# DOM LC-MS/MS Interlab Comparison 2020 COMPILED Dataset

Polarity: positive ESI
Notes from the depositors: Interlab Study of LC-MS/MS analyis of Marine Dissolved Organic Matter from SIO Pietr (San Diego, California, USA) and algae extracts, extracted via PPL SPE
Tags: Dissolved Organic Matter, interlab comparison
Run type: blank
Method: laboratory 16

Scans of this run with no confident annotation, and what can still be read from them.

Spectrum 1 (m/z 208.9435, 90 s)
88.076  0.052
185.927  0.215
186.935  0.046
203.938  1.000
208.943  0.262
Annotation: Reads as inorganic or metal-containing ion.

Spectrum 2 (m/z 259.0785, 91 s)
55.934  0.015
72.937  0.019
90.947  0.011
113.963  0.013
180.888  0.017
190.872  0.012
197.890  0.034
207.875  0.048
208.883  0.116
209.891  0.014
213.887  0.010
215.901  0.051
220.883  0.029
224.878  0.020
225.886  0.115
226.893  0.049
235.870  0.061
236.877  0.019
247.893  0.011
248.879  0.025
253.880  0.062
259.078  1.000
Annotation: Ion formula probably C9H16NaO7+. Another ion of the same compound would help confirm this.

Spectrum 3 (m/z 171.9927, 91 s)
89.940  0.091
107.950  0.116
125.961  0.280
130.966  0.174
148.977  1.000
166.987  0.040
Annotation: Reads as inorganic or metal-containing ion.

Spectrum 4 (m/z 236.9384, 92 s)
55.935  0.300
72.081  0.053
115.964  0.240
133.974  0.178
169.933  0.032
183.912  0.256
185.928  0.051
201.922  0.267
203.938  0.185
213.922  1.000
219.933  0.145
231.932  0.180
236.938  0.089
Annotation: Reads as inorganic or metal-containing ion.

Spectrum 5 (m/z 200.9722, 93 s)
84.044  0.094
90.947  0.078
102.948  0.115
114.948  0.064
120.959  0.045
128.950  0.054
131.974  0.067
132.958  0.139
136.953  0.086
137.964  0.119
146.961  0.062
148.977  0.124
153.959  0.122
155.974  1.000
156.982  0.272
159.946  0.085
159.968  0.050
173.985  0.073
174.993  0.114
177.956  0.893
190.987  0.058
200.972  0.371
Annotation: Reads as inorganic or metal-containing ion.

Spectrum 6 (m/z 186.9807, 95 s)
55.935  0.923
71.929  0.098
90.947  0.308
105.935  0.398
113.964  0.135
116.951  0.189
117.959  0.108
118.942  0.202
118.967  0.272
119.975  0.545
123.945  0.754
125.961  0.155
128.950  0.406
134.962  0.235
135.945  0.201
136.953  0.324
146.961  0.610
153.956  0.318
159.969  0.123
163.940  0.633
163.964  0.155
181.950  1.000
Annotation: Reads as inorganic or metal-containing ion.

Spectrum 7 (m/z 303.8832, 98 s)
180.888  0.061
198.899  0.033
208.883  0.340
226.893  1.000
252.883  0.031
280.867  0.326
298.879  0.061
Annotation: Reads as inorganic or metal-containing ion.

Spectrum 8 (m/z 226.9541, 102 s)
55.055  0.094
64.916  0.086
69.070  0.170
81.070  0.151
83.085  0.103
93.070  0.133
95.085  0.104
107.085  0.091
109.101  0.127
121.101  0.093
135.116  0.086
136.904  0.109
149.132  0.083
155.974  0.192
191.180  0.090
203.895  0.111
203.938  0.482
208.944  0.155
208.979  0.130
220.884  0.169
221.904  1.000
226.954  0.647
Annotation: Neutral losses: H2O to 208.944.

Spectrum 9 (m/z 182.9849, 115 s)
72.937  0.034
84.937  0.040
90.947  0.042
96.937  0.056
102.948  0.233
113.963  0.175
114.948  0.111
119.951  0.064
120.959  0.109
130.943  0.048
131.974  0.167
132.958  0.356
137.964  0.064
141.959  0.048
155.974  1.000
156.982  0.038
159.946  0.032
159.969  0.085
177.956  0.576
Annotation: Reads as inorganic or metal-containing ion.

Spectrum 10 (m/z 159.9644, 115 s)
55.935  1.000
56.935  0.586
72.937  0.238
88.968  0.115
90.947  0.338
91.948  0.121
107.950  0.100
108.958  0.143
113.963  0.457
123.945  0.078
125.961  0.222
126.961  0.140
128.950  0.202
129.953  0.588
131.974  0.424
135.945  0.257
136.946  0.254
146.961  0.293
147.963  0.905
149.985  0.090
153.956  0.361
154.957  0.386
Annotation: Reads as inorganic or metal-containing ion.

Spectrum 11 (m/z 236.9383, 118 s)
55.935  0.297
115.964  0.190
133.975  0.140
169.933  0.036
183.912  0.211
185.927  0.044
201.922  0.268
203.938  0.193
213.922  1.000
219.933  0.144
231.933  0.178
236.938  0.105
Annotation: Reads as inorganic or metal-containing ion.

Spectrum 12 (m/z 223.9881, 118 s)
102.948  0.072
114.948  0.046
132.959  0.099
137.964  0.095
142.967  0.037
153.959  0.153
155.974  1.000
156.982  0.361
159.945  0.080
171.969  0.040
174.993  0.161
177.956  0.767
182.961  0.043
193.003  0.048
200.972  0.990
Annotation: Reads as inorganic or metal-containing ion.

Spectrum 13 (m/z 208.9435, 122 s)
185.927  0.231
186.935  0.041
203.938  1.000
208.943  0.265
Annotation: Reads as inorganic or metal-containing ion.

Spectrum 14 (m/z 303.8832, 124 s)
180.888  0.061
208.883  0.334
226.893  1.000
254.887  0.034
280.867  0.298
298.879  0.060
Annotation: Reads as inorganic or metal-containing ion.

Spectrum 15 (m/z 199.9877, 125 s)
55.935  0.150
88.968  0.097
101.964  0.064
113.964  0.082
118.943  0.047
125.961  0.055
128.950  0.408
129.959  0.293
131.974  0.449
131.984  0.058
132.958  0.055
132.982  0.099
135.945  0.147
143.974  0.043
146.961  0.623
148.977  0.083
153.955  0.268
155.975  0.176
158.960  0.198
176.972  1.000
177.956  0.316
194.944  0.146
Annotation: Reads as inorganic or metal-containing ion.
